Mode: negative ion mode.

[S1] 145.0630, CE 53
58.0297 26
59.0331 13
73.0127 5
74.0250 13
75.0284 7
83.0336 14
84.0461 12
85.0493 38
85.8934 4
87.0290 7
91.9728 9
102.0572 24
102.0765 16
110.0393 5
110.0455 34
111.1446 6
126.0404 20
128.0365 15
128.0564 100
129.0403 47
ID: Neutral losses: NH3 to 128.0365, HNCO to 102.0572. Formula: undetermined. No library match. Retention time: 12.0 min.

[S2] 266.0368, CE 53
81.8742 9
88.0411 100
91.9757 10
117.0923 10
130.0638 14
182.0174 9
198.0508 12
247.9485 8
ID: Candidate ion formulas, none certain: C8H13ClN3O3S- 0.09. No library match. Retention time: 11.4 min.

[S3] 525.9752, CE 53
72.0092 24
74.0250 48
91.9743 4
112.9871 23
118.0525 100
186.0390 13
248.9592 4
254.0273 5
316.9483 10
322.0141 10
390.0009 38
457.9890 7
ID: Formula: undetermined. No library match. Retention time: 11.3 min.

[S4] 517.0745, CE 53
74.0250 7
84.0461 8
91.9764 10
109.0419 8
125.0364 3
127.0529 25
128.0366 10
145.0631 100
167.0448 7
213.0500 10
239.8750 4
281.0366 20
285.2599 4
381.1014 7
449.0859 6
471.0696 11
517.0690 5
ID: Formula: undetermined. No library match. Retention time: 12.0 min.

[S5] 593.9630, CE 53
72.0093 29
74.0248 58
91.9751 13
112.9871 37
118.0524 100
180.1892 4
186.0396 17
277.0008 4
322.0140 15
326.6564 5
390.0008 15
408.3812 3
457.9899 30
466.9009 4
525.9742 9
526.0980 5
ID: Formula: undetermined. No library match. Retention time: 11.3 min.

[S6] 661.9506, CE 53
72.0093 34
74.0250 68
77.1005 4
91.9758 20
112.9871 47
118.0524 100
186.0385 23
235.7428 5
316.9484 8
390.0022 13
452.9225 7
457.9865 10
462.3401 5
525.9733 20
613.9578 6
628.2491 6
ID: Formula: undetermined. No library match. Retention time: 11.3 min.

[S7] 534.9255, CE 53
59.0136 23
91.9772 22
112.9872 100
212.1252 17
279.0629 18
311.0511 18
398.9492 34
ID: Reads as inorganic or metal-containing ion. Estimated probability 0.80. Retention time: 11.5 min.

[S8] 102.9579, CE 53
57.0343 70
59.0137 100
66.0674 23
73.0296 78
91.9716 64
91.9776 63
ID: Formula: undetermined. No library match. Retention time: 11.8 min.

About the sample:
Sample origin: Rattus norvegicus
Acquired on: Thermo Q Exactive Orbitrap
Material: serum
Treatment: vehicle (saline)
Time: 3 weeks treatment
Health: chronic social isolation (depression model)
Sample metadata: group: Chronic social isolation; chromatography: HILIC; SeQuant ZIC-HILIC (150 x 2.1mm,5um)
Data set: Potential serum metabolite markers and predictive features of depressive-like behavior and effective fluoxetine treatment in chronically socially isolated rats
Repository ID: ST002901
